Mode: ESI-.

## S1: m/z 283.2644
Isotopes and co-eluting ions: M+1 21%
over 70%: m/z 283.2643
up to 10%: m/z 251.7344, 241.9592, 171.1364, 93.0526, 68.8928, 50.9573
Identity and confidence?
Best ion formula, uncertain: C18H35O2-. Eluted at 76 s. Energy setting: 77.

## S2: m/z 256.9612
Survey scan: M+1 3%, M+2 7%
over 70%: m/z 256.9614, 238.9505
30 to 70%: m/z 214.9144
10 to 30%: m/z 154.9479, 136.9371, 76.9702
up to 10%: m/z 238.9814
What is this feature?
Reads as inorganic or metal-containing ion. Estimated probability 0.80. Eluted at 77 s. Energy setting: 77.

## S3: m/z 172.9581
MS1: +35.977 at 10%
over 70%: m/z 154.9476 [C2H3O4S2- (loss of H2O)]
10 to 30%: m/z 76.9702 [CHO2S- (loss of CH4O3S)]
up to 10%: m/z 172.9583 [precursor]
Annotation?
Best ion formula, uncertain: C2H5O5S2-. A better scan would help confirm this. Estimated probability 0.75. Eluted at 77 s. Energy setting: 77.

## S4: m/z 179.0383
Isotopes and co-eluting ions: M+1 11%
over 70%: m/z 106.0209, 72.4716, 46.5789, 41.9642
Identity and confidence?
Best ion formula, uncertain: C6H11O4S-. A better scan would help confirm this. Some main peaks are unassigned, so the spectrum may be mixed. Eluted at 77 s. Energy setting: 77.

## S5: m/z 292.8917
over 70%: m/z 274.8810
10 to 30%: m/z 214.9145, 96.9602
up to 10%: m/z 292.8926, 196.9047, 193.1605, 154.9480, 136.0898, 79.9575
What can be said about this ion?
Reads as inorganic or metal-containing ion. Estimated probability 0.80. Eluted at 77 s. Energy setting: 77.

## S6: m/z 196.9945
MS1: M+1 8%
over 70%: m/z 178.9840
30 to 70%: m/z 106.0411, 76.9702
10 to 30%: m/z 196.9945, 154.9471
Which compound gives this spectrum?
Reads as inorganic or metal-containing ion. A better scan would help confirm this. Estimated probability 0.78. Eluted at 77 s. Energy setting: 77.

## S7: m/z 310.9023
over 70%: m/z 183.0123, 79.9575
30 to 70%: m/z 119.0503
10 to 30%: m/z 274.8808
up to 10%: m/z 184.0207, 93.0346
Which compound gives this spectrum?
Reads as inorganic or metal-containing ion. A better scan would help confirm this. Estimated probability 0.78. The spectrum may be mixed. Eluted at 79 s. Energy setting: 77.

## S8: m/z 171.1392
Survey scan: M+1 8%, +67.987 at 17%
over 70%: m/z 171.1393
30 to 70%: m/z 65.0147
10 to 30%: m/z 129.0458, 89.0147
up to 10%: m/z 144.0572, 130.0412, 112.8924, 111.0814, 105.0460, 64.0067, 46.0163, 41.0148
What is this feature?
Likely formula C10H20O2 ([M-H]-, ion C10H19O2-). Eluted at 79 s. Energy setting: 77.

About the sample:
Source: Escherichia coli
Acquired on: Thermo Orbitrap Exploris 240
Time: 2 h
Strain: clinical isolate
Treatment: untreated growth control
Material: bacterial cell pellet
This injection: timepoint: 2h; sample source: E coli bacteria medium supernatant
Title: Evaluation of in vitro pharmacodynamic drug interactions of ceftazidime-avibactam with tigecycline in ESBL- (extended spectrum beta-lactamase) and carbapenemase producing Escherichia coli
